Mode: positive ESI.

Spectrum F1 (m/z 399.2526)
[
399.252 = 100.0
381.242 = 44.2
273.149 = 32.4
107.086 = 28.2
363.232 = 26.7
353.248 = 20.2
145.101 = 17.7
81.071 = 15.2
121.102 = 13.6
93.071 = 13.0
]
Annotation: Composition C25H35O4+; not identified further. (p = 1.00). Observed at 250 s.
Fragment ions: 81.071: C6H9+; 93.071: C7H9+; 107.086: C8H11+; 121.102: C9H13+; 145.101: C11H13+; 273.149: C17H21O3+; 353.248: C24H33O2+; 363.232: C25H31O2+; 399.252: C25H35O4+ (precursor)

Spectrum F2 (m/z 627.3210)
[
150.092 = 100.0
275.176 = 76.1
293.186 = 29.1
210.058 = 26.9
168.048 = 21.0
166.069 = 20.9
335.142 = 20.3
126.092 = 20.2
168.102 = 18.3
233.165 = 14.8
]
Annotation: Ion formula probably C33H47N4O6S+. (p = 0.81). Observed at 278 s.
Fragment ions: 126.092: C7H12NO+; 150.092: C9H12NO+; 166.069: C9H12NS+; 168.048: C8H10NOS+; 168.102: C9H14NO2+; 210.058: C10H12NO2S+; 233.165: C14H21N2O+; 275.176: C16H23N2O2+; 293.186: C16H25N2O3+

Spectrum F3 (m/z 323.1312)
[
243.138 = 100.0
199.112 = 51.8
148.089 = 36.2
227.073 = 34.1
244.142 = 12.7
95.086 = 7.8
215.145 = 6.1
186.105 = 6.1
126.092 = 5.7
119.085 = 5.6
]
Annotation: Tentative formulas, best first: C17H23O4S+ (score 0.51, explains 68%). If right, neutral C17H22O4S, [M+H]+. Assuming C17H23O4S+: assigned ions: 243.138 C16H19O2+, 227.073 C11H15O3S+, 215.145 C15H19O+, 199.112 C14H15O+, 119.085 C9H11+, 95.086 C7H11+. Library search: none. Observed at 265 s.

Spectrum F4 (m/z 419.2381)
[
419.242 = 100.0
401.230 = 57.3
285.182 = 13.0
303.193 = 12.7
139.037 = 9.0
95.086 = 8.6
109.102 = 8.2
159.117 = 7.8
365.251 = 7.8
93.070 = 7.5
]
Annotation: Precursor loses H2O to 401.230. By mass alone: 159.117 C12H15+, 109.102 C8H13+, 95.086 C7H11+, 93.070 C7H9+. No formula scored well. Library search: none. Observed at 271 s.

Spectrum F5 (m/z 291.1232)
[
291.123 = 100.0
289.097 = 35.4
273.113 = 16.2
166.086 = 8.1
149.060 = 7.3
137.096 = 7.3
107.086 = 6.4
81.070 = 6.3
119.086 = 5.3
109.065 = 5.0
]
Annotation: Composition C16H19O5+; not identified further. A better scan would help confirm this. (p = 0.95). Observed at 270 s.
Fragment ions: 81.070: C6H9+; 107.086: C8H11+; 109.065: C7H9O+; 119.086: C9H11+; 137.096: C9H13O+; 149.060: C9H9O2+; 273.113: C16H17O4+; 291.123: C16H19O5+ (precursor)

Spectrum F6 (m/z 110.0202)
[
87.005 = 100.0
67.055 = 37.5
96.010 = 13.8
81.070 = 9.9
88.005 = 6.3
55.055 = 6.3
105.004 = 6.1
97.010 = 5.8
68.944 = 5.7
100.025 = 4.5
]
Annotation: Reads as magnesium adduct ion (MgC2H4N3O+). A better scan would help confirm this. (p = 0.90). Observed at 254 s.

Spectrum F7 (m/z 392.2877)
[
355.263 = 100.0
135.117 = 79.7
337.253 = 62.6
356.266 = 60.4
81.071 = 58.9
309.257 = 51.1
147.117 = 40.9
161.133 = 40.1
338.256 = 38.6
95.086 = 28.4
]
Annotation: [M+H]+ of C24H38O4; probably 12-Ketolithocholic acid, CC(CCC(=O)O)C1CCC2C3CCC4CC(O)CCC4(C)C3CC(=O)C12C or a near isomer. The selected precursor is its M+1 isotope peak. (p = 0.78). Observed at 262 s.

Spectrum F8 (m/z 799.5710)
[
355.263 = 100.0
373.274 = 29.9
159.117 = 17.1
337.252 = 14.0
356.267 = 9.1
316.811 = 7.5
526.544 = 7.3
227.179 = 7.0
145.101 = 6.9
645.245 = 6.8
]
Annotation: By mass alone: 159.117 C12H15+, 145.101 C11H13+. No formula scored well. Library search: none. Observed at 273 s.

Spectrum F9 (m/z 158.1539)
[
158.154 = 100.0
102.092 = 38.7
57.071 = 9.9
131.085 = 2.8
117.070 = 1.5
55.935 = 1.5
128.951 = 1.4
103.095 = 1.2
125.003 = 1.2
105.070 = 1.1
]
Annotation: Ion C9H20NO+, likely [M+H]+ of C9H19NO; structure open. A better scan would help confirm this. (p = 0.92). Observed at 276 s.
Fragment ions: 57.071: C4H9+; 102.092: C5H12NO+; 158.154: C9H20NO+ (precursor)

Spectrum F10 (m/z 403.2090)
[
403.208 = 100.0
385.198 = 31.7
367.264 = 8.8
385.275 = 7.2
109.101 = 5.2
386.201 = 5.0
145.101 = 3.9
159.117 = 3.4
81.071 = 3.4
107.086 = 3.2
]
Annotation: Ion C21H32NaO6+, likely [M+Na]+ of C21H32O6; structure open. (p = 0.74). Observed at 282 s.
Fragment ions: 81.071: C6H9+; 107.086: C8H11+; 109.101: C8H13+; 145.101: C11H13+; 159.117: C12H15+; 385.198: C21H30NaO5+; 403.208: C21H32NaO6+ (precursor)

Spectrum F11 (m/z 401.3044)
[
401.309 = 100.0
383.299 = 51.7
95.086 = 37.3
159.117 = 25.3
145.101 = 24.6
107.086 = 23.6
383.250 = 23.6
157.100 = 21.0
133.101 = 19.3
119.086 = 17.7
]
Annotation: By mass alone: 145.101 C11H13+, 133.101 C10H13+, 119.086 C9H11+, 107.086 C8H11+, 95.086 C7H11+. No formula scored well. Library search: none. Observed at 260 s.

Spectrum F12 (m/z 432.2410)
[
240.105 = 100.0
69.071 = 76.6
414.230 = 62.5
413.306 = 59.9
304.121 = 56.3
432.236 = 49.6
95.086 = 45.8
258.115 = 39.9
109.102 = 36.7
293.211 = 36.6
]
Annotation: Ion formula probably C21H38NO6S+. (p = 0.50). Observed at 246 s.
Fragment ions: 69.071: C5H9+; 95.086: C7H11+; 109.102: C8H13+; 240.105: C12H18NO2S+; 293.211: C18H29O3+

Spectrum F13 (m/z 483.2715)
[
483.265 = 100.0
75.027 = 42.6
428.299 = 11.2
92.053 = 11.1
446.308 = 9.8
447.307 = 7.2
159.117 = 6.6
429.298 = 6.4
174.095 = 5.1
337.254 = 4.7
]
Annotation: By mass alone: 159.117 C12H15+. No formula scored well. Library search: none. Observed at 275 s.

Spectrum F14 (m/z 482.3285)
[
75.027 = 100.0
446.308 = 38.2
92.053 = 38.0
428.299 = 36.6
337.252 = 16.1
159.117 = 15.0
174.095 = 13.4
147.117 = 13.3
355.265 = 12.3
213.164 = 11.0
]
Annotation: Tentatively CSCCNC(=O)CCC(C)C1CCC2C3C(O)CC4CC(O)CCC4(C)C3CC(O)C12C or a related isomer (C27H47NO4S, [M+H]+). (p = 0.52). Observed at 277 s.
Possible structures for C27H47NO4S [M+H]+ (probability): 0.36 CSCCNC(=O)CCC(C)C1CCC2C3C(O)CC4CC(O)CCC4(C)C3CC(O)C12C; 0.14 CSCCNC(=O)CCC(C)C1CCC2C3C(O)C(O)C4CC(O)CCC4(C)C3CCC12C; 0.03 CSCCNC(=O)CCC(C)C1C(O)CC2C3C(O)CC4CC(O)CCC4(C)C3CCC21C (in silico); 0.47 something else
Fragment ions: 75.027: C3H7S+; 92.053: C3H10NS+; 147.117: C11H15+; 159.117: C12H15+; 174.095: C8H16NOS+; 213.164: C16H21+; 355.265: C24H35O2+; 428.299: C27H42NOS+

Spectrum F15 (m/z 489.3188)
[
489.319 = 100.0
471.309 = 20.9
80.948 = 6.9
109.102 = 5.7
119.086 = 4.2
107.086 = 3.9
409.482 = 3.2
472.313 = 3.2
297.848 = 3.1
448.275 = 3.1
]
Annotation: Ion formula probably C27H46NaO6+. (p = 0.84). Observed at 264 s.
Fragment ions: 107.086: C8H11+; 109.102: C8H13+; 119.086: C9H11+; 471.309: C27H44NaO5+; 489.319: C27H46NaO6+ (precursor)

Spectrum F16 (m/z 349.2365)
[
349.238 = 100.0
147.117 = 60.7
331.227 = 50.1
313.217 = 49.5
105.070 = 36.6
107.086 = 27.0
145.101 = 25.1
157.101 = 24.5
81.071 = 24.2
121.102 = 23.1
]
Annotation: Tentatively Alfadolone, CC12CC(=O)C3C(CCC4CC(O)CCC43C)C1CCC2C(=O)CO or a related isomer (C21H32O4, [M+H]+). (p = 0.67). Observed at 256 s.
Possible structures for C21H32O4 [M+H]+ (probability): 0.23 Alfadolone, CC12CC(=O)C3C(CCC4CC(O)CCC43C)C1CCC2C(=O)CO; 0.20 CC(=O)C1(O)CCC2C3CCC4CC(O)CCC4(C)C3C(=O)CC21C; 0.07 CC(=O)C1CCC2C3CCC4CC(O)C(O)CC4(C)C3C(=O)CC12C; 0.50 something else
Fragment ions: 81.071: C6H9+; 105.070: C8H9+; 107.086: C8H11+; 121.102: C9H13+; 145.101: C11H13+; 147.117: C11H15+; 157.101: C12H13+; 313.217: C21H29O2+; 331.227: C21H31O3+; 349.238: C21H33O4+ (precursor)

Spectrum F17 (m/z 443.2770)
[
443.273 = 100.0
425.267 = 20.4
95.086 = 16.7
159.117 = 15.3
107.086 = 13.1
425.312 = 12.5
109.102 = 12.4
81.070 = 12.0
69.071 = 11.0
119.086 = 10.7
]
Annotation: Precursor loses H2O to 425.267. Tentative formulas, best first: C20H44O8P+ (score 0.70, explains 94%); C25H40NaO5+ (score 0.13, explains 94%). If right, neutral C20H43O8P, [M+H]+. Assuming C20H44O8P+: fragments: 425.267 C20H42O7P+, 159.117 C12H15+, 119.086 C9H11+, 109.102 C8H13+, 107.086 C8H11+, 95.086 C7H11+, 81.070 C6H9+, 69.071 C5H9+. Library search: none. Observed at 281 s.

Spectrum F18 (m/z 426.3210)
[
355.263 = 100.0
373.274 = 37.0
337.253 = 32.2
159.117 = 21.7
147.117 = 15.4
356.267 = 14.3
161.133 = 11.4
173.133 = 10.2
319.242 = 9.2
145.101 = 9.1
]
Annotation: Likely Muricholic acid, CC(CCC(=O)O)C1CCC2C3C(O)C(O)C4CC(O)CCC4(C)C3CCC12C (C24H40O5, [M+NH4]+). Class: Steroids and steroid derivatives. (p = 0.73). Observed at 272 s.
Possible structures for C24H40O5 [M+NH4]+ (probability): 0.73 Muricholic acid, CC(CCC(=O)O)C1CCC2C3C(O)C(O)C4CC(O)CCC4(C)C3CCC12C; 0.05 CC(CCC(=O)O)C1CCC2C3C(O)CC4CC(O)CCC4(C)C3C(O)CC12C; 0.22 something else
Fragment ions: 145.101: C11H13+; 147.117: C11H15+; 159.117: C12H15+; 161.133: C12H17+; 173.133: C13H17+; 337.253: C24H33O+; 355.263: C24H35O2+; 373.274: C24H37O3+

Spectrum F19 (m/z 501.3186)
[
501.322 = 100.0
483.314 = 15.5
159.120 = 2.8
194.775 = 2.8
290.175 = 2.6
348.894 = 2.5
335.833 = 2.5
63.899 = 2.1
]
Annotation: Ion formula probably C28H46NaO6+. A better scan would help confirm this. Observed at 283 s.

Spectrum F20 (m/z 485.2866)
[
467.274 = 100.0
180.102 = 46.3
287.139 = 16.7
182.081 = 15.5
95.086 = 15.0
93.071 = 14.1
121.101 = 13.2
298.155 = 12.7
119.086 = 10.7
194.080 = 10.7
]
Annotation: By mass alone: 121.101 C9H13+, 119.086 C9H11+, 95.086 C7H11+. No formula scored well. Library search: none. Observed at 256 s.

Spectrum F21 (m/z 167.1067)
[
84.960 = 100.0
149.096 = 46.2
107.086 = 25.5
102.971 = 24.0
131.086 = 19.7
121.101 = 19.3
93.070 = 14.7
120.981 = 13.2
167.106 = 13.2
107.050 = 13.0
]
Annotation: Composition C10H15O2+; not identified further. Observed at 269 s.

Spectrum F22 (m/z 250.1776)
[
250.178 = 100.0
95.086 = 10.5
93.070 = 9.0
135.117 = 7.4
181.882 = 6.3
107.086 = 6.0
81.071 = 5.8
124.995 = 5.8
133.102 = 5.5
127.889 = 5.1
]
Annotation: Tentatively 13-aminotridec-8-enoic acid, NCCCCC=CCCCCCCC(=O)O or a related isomer (C13H25NO2, [M+Na]+). Another ion of the same compound would help confirm this. (p = 0.62). Observed at 283 s.
Fragment ions: 81.071: C6H9+; 93.070: C7H9+; 95.086: C7H11+; 107.086: C8H11+; 133.102: C10H13+; 135.117: C10H15+; 250.178: C13H25NNaO2+ (precursor)

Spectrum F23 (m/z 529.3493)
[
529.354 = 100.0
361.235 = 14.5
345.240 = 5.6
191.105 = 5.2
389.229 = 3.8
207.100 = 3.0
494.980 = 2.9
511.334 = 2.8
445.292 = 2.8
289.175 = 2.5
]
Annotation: Ion formula probably C30H50NaO6+. (p = 0.75). Observed at 282 s.
Fragment ions: 191.105: C10H16NaO2+; 207.100: C10H16NaO3+; 345.240: C20H34NaO3+; 361.235: C20H34NaO4+; 389.229: C21H34NaO5+; 445.292: C25H42NaO5+; 529.354: C30H50NaO6+ (precursor)

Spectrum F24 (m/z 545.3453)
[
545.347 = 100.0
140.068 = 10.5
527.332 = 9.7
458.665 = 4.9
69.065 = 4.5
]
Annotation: Ion formula probably C30H50NaO7+. A better scan would help confirm this. Observed at 285 s.

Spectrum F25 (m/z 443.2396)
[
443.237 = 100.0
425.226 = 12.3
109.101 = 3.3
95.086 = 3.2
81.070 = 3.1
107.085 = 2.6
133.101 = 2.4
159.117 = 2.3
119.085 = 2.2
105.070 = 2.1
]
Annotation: By mass alone: 159.117 C12H15+, 119.085 C9H11+, 109.101 C8H13+, 107.085 C8H11+, 105.070 C8H9+, 95.086 C7H11+, 81.070 C6H9+. No formula scored well. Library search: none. Observed at 270 s.

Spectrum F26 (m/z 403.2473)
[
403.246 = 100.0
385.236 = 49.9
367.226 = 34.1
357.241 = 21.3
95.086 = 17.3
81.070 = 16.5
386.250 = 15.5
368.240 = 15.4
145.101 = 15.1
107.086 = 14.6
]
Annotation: Precursor loses 2 H2O to 367.226. By mass alone: 145.101 C11H13+, 107.086 C8H11+, 95.086 C7H11+, 81.070 C6H9+. No formula scored well. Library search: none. Observed at 254 s.

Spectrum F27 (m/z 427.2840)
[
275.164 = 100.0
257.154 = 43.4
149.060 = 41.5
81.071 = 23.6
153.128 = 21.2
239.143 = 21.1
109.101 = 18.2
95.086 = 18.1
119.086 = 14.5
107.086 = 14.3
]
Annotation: Ion formula probably C27H39O4+. (p = 0.87). Observed at 258 s.
Fragment ions: 81.071: C6H9+; 95.086: C7H11+; 107.086: C8H11+; 109.101: C8H13+; 119.086: C9H11+; 149.060: C9H9O2+; 153.128: C10H17O+; 257.154: C17H21O2+; 275.164: C17H23O3+

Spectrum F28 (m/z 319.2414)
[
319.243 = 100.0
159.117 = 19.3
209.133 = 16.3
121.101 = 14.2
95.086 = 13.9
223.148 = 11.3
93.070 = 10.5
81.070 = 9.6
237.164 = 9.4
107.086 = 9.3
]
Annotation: Ion formula probably C24H31+. A better scan would help confirm this. (p = 0.71). Observed at 268 s.
Fragment ions: 81.070: C6H9+; 93.070: C7H9+; 95.086: C7H11+; 107.086: C8H11+; 121.101: C9H13+; 159.117: C12H15+; 209.133: C16H17+; 223.148: C17H19+; 237.164: C18H21+; 319.243: C24H31+ (precursor)

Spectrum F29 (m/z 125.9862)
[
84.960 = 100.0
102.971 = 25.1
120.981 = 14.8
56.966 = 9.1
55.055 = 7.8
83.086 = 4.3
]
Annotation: Reads as calcium adduct ion (CaC3H4NO2+). (p = 0.65). Observed at 256 s.

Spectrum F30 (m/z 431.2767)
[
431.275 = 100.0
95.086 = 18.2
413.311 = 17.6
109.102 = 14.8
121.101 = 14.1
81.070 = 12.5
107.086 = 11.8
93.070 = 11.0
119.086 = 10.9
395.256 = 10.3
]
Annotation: Precursor loses 2 H2O to 395.256. By mass alone: 121.101 C9H13+, 119.086 C9H11+, 109.102 C8H13+, 107.086 C8H11+, 95.086 C7H11+, 93.070 C7H9+, 81.070 C6H9+. No formula scored well. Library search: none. Observed at 257 s.

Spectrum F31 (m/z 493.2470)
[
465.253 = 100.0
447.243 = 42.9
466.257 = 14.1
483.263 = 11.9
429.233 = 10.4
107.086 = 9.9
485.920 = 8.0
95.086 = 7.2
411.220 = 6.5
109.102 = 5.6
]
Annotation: Precursor loses CO to 465.253, CH2O2 to 447.243, CH2O2 + H2O to 429.233. By mass alone: 109.102 C8H13+, 107.086 C8H11+, 95.086 C7H11+. Tentative formulas, best first: C23H41O9S+ (score 0.16, explains 65%). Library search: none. Observed at 283 s.

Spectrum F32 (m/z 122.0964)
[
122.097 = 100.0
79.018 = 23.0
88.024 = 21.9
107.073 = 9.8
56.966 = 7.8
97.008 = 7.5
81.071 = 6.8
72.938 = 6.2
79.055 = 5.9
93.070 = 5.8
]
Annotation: Ion C8H12N+, likely [M+H]+ of C8H11N; structure open. Observed at 246 s.

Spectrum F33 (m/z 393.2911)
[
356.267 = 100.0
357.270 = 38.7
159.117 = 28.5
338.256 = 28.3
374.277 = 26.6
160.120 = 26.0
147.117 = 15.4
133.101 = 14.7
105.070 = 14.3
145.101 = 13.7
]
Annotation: By mass alone: 159.117 C12H15+, 147.117 C11H15+, 145.101 C11H13+, 133.101 C10H13+, 105.070 C8H9+. No formula scored well. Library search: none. Observed at 282 s.

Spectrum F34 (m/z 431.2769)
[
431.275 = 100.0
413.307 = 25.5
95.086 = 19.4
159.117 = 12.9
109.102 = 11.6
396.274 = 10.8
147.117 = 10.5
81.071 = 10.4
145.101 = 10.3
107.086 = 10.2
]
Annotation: By mass alone: 159.117 C12H15+, 147.117 C11H15+, 145.101 C11H13+, 109.102 C8H13+, 107.086 C8H11+, 95.086 C7H11+. No formula scored well. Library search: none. Observed at 288 s.

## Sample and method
Organism: Rattus norvegicus
Mass spectrometer: Q Exactive
This injection: treatment: control diet; extract: methanol-water methanol-water (1:1); time: time point 4; sleep: ad libitum; method: C18 reverse phase, positive mode, Q Exactive; latitude and longitude as deposited: 42.06 N, 87.67 W; strain: Sprague Dawley; material: feces
Data set: ONR Primary - Stool and Plasma
